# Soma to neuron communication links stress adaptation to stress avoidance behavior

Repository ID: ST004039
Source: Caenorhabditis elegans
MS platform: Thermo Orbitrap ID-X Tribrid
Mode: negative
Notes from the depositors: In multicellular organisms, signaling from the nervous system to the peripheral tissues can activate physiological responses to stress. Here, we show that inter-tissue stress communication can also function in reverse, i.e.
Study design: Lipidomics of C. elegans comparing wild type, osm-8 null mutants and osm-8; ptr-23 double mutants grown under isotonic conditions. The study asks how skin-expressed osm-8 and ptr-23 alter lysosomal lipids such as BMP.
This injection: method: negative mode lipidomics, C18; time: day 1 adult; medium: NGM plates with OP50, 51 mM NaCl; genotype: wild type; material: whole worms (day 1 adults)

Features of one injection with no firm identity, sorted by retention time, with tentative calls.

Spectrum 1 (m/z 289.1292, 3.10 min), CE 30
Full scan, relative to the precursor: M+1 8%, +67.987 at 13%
59.0138	100	C2H3O2-
70.9095	11
73.0845	12
75.9483	14
87.0085	23	C3H3O3-
269.7014	12
289.1306	20	C13H21O7- precursor
Annotation?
Composition C13H21O7-; not identified further. A better scan would help confirm this. (p = 0.96)

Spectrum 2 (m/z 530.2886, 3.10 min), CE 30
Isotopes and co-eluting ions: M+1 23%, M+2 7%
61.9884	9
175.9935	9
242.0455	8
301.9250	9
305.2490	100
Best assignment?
Formula candidates: C25H44N3O7S- (86% of fragment height).

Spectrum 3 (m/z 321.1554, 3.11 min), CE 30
59.0139	100	C2H3O2-
113.0606	43	C6H9O2-
122.0371	27	C7H6O2-•
155.8160	27
171.1837	29
226.8288	33
Best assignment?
Composition C14H25O8-; not identified further. A better scan would help confirm this. (p = 0.97) The spectrum may be mixed.

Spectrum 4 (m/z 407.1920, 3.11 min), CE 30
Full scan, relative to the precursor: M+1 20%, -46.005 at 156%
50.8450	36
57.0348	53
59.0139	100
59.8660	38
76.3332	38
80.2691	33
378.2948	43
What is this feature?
Composition C18H31O10-; not identified further. Some main peaks are unassigned, so the spectrum may be mixed.

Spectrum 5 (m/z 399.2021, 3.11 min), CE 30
52.1052	26
53.3326	22
59.0140	100	C2H3O2-
97.8856	26
219.5419	23
What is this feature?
Composition C20H31O8-; not identified further. A better scan would help confirm this. (p = 0.90) The spectrum may be mixed.

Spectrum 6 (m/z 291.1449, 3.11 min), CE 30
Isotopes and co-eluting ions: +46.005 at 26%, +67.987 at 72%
59.0139	100	C2H3O2-
71.7718	34
87.0097	40	C3H3O3-
112.8309	39
Which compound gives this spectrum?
Composition C13H23O7-; not identified further. Another ion of the same compound would help confirm this. (p = 0.97)

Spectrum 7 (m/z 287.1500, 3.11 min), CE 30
59.0138	100	C2H3O2-
127.0400	8	C6H7O3-
196.0605	7
203.9748	7
227.9737	9
243.2133	22
What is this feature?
Best ion formula, uncertain: C14H23O6-. (p = 0.57) The spectrum may be mixed.

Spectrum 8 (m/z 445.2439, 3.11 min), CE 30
54.7445	24
59.0140	100	C2H3O2-
61.8136	25
113.0600	28	C6H9O2-
126.9567	25
What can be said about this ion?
Best ion formula, uncertain: C22H37O9-. (p = 0.56) The spectrum may be mixed.

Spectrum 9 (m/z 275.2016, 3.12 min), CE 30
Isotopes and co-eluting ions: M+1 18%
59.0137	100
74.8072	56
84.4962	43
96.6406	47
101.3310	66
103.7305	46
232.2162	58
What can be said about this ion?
Composition C18H27O2-; not identified further. A better scan would help confirm this. Some main peaks are unassigned, so the spectrum may be mixed.

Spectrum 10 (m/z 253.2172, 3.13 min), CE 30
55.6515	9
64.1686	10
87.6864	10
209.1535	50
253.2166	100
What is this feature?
Composition C16H29O2-; not identified further. A better scan would help confirm this. The spectrum may be mixed.

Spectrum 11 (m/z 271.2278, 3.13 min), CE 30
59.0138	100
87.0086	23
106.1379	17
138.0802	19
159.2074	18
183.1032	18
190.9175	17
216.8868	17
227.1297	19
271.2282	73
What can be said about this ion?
Composition C16H31O3-; not identified further. A better scan would help confirm this. The spectrum may be mixed.

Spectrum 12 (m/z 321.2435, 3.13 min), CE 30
52.0085	31
57.0348	31	C3H5O-
59.0138	100	C2H3O2-
209.1559	35
321.2463	39	C20H33O3- precursor
Best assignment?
Likely formula C20H34O3 ([M-H]-, ion C20H33O3-). (p = 0.72) The spectrum may be mixed.

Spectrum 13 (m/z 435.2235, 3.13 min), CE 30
57.0346	3
59.0138	100	C2H3O2-
63.0271	3
99.0450	3
108.0193	3
351.0593	3
358.7341	3
390.7818	3
419.1143	6
What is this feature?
Best ion formula, uncertain: C20H35O10-. A better scan would help confirm this. (p = 0.82) The spectrum may be mixed.

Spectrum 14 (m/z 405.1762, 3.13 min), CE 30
50.1302	23
52.5168	22
59.0138	100	C2H3O2-
91.7051	22
109.7899	22
What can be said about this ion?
Best ion formula, uncertain: C18H29O10-. A better scan would help confirm this. (p = 0.83) The spectrum may be mixed.

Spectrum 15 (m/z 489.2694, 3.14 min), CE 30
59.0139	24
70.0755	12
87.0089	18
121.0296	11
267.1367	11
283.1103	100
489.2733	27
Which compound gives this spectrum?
Formula candidates: C23H36F3N4O4- (88% of fragment height). If C23H36F3N4O4-: main product ions: 283.1103 C13H16FN2O4-, 267.1367 C16H18F3-, 121.0296 C7H5O2-, 87.0089 C3H3O3-, 59.0139 C2H3O2-. The spectrum may be mixed.

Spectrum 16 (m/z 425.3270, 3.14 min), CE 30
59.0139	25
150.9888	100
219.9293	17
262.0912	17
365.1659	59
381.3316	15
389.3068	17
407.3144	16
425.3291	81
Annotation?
Composition C25H45O5-; not identified further. A better scan would help confirm this. Some main peaks are unassigned, so the spectrum may be mixed. The spectrum may be mixed.

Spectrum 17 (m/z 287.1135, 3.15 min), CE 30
59.0138	100	C2H3O2-
72.0219	9
87.0092	22	C3H3O3-
189.1646	15
203.9754	12
243.2110	44
253.1828	10
277.7137	9
287.1142	24	C13H19O7- precursor
Identity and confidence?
Best ion formula, uncertain: C13H19O7-. (p = 0.76) The spectrum may be mixed.

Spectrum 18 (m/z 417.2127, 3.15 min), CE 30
59.0139	100	C2H3O2-
87.0086	15	C3H3O3-
87.0450	15	C4H7O2-
97.0658	20	C6H9O-
99.0451	14	C5H7O2-
115.8929	14
125.0636	14
180.9178	13
204.1656	16
281.2462	15
Annotation?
Composition C20H33O9-; not identified further. A better scan would help confirm this. (p = 0.95) The spectrum may be mixed.

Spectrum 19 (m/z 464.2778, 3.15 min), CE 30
54.8331	19
61.9882	40
92.3863	18
148.5698	20
178.5436	18
227.5540	17
267.2332	100	C17H31O2-
309.2061	21
Best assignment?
Best ion formula, uncertain: C22H43NO7P-. Class: Glycerophospholipids. (p = 0.89)
